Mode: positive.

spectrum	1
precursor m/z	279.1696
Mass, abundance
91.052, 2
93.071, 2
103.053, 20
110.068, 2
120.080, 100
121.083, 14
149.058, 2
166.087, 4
[M+H]+ of C15H22N2O3; a weak lead is 2-[[(2S)-2-amino-3-phenylpropanoyl]amino]hexanoic acid, CCCCC(NC(=O)C(N)Cc1ccccc1)C(=O)O or something close to it. (p = 0.52). Elutes at 207 s.
Fragment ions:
  103.053 C8H7+

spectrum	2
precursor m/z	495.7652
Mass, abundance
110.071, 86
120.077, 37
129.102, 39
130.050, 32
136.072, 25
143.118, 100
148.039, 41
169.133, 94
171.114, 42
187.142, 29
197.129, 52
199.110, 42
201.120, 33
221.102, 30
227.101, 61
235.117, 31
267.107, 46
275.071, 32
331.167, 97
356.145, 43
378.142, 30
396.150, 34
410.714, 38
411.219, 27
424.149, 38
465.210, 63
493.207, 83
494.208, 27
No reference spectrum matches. No formula scored well. Fragments with one fitting formula: 169.133 C9H17N2O+, 143.118 C7H15N2O+, 130.050 C5H8NO3+. Elutes at 208 s.

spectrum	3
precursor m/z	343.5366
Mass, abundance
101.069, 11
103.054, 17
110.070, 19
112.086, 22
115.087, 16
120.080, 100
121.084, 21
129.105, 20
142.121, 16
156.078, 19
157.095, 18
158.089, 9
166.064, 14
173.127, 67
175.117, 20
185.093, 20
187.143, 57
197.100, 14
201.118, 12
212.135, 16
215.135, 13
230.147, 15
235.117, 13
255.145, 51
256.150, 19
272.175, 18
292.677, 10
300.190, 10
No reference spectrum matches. No formula scored well. Fragments with one fitting formula: 115.087 C5H11N2O+, 110.070 C5H8N3+, 103.054 C8H7+. Elutes at 208 s.

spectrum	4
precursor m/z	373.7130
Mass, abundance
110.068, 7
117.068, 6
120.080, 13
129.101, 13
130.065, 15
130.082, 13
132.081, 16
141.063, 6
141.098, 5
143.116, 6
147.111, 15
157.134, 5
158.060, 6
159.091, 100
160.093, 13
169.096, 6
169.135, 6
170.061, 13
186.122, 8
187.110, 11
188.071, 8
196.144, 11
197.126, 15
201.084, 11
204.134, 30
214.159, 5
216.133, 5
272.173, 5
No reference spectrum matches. No formula scored well. Fragments with one fitting formula: 132.081 C9H10N+, 130.065 C9H8N+. Elutes at 209 s.

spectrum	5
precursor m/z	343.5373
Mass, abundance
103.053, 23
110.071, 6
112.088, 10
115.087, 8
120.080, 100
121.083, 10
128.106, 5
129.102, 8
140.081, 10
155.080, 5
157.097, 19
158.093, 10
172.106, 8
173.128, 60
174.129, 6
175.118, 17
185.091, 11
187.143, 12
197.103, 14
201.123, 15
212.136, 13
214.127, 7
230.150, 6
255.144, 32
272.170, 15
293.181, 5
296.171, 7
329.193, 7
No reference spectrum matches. No formula scored well. Fragments with one fitting formula: 115.087 C5H11N2O+, 110.071 C5H8N3+, 103.053 C8H7+. Elutes at 211 s.

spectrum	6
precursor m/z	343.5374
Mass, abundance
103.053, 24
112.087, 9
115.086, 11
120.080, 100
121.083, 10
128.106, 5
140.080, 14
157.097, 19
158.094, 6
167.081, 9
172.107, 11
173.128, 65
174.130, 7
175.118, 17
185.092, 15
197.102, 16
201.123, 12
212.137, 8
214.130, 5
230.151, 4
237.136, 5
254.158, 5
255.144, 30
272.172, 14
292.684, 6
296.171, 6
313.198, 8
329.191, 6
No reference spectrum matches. No formula scored well. Fragments with one fitting formula: 140.080 C6H10N3O+, 115.086 C5H11N2O+, 103.053 C8H7+. Elutes at 212 s.

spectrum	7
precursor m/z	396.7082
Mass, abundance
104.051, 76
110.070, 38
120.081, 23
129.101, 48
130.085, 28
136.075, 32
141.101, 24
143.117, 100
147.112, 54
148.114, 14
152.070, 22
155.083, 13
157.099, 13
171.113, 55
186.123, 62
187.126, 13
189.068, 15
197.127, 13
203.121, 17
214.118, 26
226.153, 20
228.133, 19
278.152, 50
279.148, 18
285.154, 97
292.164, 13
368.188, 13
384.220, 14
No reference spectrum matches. No formula scored well. Fragments with one fitting formula: 136.075 C8H10NO+, 110.070 C5H8N3+. Elutes at 213 s.

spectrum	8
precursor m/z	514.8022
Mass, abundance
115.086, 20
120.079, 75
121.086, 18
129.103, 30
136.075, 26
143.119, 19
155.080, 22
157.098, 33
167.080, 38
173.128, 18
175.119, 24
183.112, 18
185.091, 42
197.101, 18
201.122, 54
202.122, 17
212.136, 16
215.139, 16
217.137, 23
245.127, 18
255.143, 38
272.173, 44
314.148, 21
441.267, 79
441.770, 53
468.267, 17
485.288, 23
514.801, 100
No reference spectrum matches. No formula scored well. Fragments with one fitting formula: 121.086 C5H13O3+, 115.086 C5H11N2O+. Elutes at 213 s.

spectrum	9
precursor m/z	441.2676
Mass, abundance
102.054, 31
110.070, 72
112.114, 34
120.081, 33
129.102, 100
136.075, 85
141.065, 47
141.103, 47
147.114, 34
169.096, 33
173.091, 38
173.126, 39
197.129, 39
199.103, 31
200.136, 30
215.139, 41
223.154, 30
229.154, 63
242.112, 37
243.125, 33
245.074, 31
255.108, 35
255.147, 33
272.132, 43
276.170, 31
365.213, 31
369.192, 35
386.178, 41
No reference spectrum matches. No formula scored well. Fragments with one fitting formula: 173.091 C7H13N2O3+, 110.070 C5H8N3+, 102.054 C4H8NO2+. Elutes at 213 s.

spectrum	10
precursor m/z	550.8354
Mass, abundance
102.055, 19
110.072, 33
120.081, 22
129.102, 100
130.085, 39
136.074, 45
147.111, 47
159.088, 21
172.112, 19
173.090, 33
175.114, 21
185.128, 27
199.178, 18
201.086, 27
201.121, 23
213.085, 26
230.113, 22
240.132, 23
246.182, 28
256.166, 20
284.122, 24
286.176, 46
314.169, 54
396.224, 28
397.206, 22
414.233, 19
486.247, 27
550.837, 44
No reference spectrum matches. No formula scored well. Fragments with one fitting formula: 173.090 C7H13N2O3+, 172.112 C12H14N+, 147.111 C6H15N2O2+, 102.055 C4H8NO2+. Elutes at 215 s.

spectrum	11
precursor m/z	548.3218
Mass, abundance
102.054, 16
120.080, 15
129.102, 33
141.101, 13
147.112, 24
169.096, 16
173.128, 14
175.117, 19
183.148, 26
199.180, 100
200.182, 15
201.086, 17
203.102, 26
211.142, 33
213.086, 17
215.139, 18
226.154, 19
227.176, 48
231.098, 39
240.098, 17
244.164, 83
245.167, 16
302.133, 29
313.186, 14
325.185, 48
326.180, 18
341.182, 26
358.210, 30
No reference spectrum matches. No formula scored well. Fragments with one fitting formula: 102.054 C4H8NO2+. Elutes at 219 s.

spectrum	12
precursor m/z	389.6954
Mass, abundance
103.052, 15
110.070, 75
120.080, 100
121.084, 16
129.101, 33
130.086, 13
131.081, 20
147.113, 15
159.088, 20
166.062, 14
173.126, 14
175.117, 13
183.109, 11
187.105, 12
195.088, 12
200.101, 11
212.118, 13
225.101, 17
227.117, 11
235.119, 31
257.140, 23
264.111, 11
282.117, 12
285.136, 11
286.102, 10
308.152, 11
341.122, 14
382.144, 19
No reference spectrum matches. No formula scored well. Fragments with one fitting formula: 131.081 C5H11N2O2+, 130.086 C6H12NO2+, 110.070 C5H8N3+. Elutes at 221 s.

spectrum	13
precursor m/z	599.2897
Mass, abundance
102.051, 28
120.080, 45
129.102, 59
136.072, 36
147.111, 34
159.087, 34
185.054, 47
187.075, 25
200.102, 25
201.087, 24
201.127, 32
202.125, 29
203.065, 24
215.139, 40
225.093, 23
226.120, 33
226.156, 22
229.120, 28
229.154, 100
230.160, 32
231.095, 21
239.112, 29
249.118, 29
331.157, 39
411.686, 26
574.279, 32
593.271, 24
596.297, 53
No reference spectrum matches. No formula scored well. Fragments with one fitting formula: 147.111 C6H15N2O2+. Elutes at 221 s.

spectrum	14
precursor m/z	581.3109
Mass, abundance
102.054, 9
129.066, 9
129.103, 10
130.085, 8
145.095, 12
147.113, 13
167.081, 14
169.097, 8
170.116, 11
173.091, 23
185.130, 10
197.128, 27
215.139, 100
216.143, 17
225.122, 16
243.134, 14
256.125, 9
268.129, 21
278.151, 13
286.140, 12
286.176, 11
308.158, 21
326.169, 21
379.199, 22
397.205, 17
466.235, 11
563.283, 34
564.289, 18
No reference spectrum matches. No formula scored well. Fragments with one fitting formula: 173.091 C7H13N2O3+, 102.054 C4H8NO2+. Elutes at 222 s.

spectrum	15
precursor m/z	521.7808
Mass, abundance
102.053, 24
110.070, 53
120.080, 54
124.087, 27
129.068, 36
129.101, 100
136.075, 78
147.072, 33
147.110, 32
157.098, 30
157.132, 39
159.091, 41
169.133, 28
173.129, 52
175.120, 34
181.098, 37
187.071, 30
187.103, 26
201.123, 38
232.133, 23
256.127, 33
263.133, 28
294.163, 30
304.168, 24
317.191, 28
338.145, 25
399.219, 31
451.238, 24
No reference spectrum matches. No formula scored well. Fragments with one fitting formula: 169.133 C9H17N2O+, 159.091 C10H11N2+, 136.075 C8H10NO+. Elutes at 223 s.

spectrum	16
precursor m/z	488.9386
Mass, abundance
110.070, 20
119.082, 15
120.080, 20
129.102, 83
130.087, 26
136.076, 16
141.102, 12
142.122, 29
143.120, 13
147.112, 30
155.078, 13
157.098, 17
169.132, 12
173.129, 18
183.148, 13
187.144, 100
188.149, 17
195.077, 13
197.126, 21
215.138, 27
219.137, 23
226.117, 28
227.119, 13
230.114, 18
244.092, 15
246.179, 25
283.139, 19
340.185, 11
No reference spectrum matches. No formula scored well. Fragments with one fitting formula: 142.122 C8H16NO+, 110.070 C5H8N3+. Elutes at 223 s.

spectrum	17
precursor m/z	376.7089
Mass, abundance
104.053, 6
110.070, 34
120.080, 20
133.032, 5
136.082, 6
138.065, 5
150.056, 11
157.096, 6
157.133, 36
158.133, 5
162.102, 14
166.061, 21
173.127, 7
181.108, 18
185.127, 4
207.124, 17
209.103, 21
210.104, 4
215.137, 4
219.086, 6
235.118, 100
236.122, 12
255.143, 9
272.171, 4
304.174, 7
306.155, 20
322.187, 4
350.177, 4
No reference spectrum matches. No formula scored well. Fragments with one fitting formula: 110.070 C5H8N3+. Elutes at 226 s.

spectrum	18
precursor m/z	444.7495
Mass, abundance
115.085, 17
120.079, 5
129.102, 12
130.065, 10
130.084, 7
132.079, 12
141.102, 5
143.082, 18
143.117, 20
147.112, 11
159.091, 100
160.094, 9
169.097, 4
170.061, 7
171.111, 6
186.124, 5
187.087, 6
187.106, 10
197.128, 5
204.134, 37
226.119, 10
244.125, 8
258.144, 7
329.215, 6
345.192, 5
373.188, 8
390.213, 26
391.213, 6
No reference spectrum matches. No formula scored well. Fragments with one fitting formula: 159.091 C10H11N2+, 132.079 C9H10N+, 130.065 C9H8N+, 115.085 C5H11N2O+. Elutes at 227 s.

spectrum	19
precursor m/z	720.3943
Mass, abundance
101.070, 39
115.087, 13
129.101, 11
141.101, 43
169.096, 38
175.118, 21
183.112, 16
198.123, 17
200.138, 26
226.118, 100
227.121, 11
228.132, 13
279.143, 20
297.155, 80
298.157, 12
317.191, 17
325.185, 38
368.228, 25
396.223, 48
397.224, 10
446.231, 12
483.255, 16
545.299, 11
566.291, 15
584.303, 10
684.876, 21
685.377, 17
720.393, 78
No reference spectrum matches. No formula scored well. Fragments with one fitting formula: 115.087 C5H11N2O+, 101.070 C4H9N2O+. Elutes at 228 s.

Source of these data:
Sample origin: Mus musculus
Instrument: maXis
Preparation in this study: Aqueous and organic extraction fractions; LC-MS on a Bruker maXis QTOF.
Extract: aqueous
Study: Mouse dataset
